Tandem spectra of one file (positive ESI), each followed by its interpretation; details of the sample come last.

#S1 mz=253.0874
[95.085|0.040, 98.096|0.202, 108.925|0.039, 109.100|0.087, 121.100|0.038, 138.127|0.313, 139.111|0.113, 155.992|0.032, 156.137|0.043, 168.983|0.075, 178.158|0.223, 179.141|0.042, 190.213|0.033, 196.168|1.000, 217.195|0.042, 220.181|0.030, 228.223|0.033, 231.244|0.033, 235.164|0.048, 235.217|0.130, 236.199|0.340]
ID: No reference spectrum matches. No confident formula. By mass alone: 109.100 C8H13+. Retention time: 1.8 min.

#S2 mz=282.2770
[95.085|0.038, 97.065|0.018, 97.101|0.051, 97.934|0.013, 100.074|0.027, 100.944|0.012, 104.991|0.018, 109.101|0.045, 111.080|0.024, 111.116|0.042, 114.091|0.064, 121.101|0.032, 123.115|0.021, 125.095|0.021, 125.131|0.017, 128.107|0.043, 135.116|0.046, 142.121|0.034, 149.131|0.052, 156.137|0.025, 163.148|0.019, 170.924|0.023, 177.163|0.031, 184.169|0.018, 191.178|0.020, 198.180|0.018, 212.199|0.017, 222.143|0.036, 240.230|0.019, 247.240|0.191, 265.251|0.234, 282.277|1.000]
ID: A weak lead: FA 18:1 amide, C18H35NO, [M+H]+. (p = 0.60). Retention time: 2.0 min.
Assigned peaks: m/z 282.277 C18H36NO+ (precursor); m/z 265.251 C18H33O+; m/z 247.240 C18H31+; m/z 240.230 C15H30NO+; m/z 212.199 C13H26NO+; m/z 184.169 C11H22NO+; m/z 156.137 C9H18NO+; m/z 149.131 C11H17+; m/z 142.121 C8H16NO+; m/z 135.116 C10H15+; m/z 128.107 C7H14NO+; m/z 125.095 C8H13O+; m/z 123.115 C9H15+; m/z 121.101 C9H13+; m/z 114.091 C6H12NO+; m/z 111.116 C8H15+; m/z 111.080 C7H11O+; m/z 109.101 C8H13+; m/z 100.074 C5H10NO+; m/z 97.101 C7H13+; m/z 97.065 C6H9O+; m/z 95.085 C7H11+

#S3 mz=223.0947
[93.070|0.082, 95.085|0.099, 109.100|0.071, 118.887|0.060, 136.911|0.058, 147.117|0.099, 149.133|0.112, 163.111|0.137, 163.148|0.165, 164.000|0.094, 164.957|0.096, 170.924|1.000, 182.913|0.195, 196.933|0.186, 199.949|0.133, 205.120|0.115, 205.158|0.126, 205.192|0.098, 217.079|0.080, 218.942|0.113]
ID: Best ion formula, uncertain: C12H15O4+. The call may need more than this one scan. Retention time: 2.0 min.

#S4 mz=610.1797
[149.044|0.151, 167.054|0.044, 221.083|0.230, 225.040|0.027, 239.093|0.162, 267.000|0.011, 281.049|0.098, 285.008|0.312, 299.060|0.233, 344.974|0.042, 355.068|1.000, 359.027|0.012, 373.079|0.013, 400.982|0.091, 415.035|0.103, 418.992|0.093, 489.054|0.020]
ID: Likely siloxane background ion. (p = 0.95). Retention time: 2.2 min.

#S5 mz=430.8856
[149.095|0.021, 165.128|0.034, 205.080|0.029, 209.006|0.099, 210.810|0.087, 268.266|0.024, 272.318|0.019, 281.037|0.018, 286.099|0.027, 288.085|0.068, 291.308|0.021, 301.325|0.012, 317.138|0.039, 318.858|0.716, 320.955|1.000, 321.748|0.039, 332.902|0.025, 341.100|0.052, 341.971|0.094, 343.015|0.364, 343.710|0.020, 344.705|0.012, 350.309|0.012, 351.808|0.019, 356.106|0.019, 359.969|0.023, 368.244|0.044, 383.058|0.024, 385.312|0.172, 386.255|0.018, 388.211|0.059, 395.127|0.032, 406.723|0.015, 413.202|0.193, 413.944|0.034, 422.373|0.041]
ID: Likely inorganic or metal-containing ion. This scan alone may not settle the call. (p = 0.78). Retention time: 2.4 min.

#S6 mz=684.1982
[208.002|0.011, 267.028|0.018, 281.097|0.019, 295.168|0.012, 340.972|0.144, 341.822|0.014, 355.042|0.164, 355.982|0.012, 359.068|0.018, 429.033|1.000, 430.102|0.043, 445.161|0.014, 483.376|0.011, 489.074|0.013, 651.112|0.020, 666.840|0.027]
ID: Likely siloxane background ion. This scan alone may not settle the call. (p = 0.93). Retention time: 2.4 min.

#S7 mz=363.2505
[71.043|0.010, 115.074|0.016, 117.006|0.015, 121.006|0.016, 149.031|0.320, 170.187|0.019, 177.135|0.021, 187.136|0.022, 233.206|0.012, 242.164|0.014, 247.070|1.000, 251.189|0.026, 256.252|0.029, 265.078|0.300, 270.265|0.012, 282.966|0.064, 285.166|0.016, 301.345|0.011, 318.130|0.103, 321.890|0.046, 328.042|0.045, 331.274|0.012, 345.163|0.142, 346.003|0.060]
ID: Best ion formula, uncertain: C22H35O4+. This scan alone may not settle the call. Some main peaks are unassigned, so the spectrum may be mixed. Retention time: 2.5 min.

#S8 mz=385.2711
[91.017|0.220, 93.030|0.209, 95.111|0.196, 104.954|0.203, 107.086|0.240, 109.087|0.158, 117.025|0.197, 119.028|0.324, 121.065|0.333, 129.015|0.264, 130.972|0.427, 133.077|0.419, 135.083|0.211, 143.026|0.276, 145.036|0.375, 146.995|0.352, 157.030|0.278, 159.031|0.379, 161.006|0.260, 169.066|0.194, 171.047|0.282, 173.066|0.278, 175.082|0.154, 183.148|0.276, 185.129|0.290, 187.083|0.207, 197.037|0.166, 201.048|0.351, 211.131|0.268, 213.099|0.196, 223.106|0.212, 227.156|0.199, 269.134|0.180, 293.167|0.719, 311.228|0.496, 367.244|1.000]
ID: The ion is C25H37O3+. This scan alone may not settle the call. Some main peaks are unassigned, so the spectrum may be mixed. Retention time: 2.7 min.

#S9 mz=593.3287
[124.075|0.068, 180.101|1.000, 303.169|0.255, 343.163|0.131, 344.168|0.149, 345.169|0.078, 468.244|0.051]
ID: Tentatively Urobilinogen, CCC1=C(C)C(Cc2[nH]c(Cc3[nH]c(CC4NC(=O)C(C)=C4CC)c(C)c3CCC(=O)O)c(CCC(=O)O)c2C)NC1=O (C33H44N4O6, [M+H]+). (p = 0.70). Retention time: 2.8 min.
Assigned peaks: m/z 344.168 C14H24N4O6+•; m/z 343.163 C19H23N2O4+; m/z 303.169 C17H23N2O3+; m/z 180.101 C10H14NO2+; m/z 124.075 C7H10NO+
Possible structures for C33H44N4O6 [M+H]+ (probability): 70% Urobilinogen, CCC1=C(C)C(Cc2[nH]c(Cc3[nH]c(CC4NC(=O)C(C)=C4CC)c(C)c3CCC(=O)O)c(CCC(=O)O)c2C)NC1=O; 6% CCC1=C(C)C(Cc2[nH]c(Cc3[nH]c(CC4NC(=O)C(CC)=C4C)c(C)c3CCC(=O)O)c(CCC(=O)O)c2C)NC1=O; 24% other

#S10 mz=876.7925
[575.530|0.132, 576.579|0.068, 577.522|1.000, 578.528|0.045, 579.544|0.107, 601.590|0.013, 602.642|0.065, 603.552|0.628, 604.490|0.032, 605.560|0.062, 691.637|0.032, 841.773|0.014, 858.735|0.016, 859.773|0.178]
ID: The ion is C55H106NO6+. This scan alone may not settle the call. Retention time: 2.9 min.

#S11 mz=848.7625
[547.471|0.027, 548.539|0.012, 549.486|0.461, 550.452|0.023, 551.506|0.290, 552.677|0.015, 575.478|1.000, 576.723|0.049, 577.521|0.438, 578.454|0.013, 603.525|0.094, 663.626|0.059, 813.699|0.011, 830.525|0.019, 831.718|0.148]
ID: The ion is C53H102NO6+. Retention time: 2.9 min.

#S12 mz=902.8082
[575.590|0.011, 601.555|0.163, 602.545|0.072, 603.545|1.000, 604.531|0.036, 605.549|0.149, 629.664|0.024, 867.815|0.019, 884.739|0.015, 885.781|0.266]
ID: The ion is C57H108NO6+. This scan alone may not settle the call. Retention time: 3.0 min.

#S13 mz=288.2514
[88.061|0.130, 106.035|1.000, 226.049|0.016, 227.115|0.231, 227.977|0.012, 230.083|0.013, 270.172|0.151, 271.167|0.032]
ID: Best ion formula, uncertain: C16H34NO3+. Some main peaks are unassigned, so the spectrum may be mixed. Retention time: 3.0 min.

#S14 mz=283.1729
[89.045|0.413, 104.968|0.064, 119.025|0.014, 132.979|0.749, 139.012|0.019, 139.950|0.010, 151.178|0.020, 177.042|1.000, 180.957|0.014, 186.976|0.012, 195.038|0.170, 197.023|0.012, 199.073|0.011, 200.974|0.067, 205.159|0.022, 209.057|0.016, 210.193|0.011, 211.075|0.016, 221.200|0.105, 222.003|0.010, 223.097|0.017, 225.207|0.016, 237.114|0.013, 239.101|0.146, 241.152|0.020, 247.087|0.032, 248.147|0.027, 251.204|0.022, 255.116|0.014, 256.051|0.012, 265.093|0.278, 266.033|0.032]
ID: The ion is C12H27O7+. This scan alone may not settle the call. Some main peaks are unassigned, so the spectrum may be mixed. Retention time: 3.1 min.

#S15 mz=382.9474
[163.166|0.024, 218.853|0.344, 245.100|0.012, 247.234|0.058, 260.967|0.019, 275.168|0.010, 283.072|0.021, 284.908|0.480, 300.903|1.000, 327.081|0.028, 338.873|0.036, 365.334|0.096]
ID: Likely inorganic or metal-containing ion. This scan alone may not settle the call. (p = 0.78). Retention time: 3.3 min.

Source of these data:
Source: Mus musculus
Study design: Lipidomics of mouse lungs during normal postnatal development, comparing post-natal day 7, day 14 and adult animals. Lipid fractions from a modified Folch extraction were analysed by LC-MS/MS.
Strain: C57BL/6J
Method: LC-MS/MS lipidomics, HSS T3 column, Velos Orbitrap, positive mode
Material: lung
Study: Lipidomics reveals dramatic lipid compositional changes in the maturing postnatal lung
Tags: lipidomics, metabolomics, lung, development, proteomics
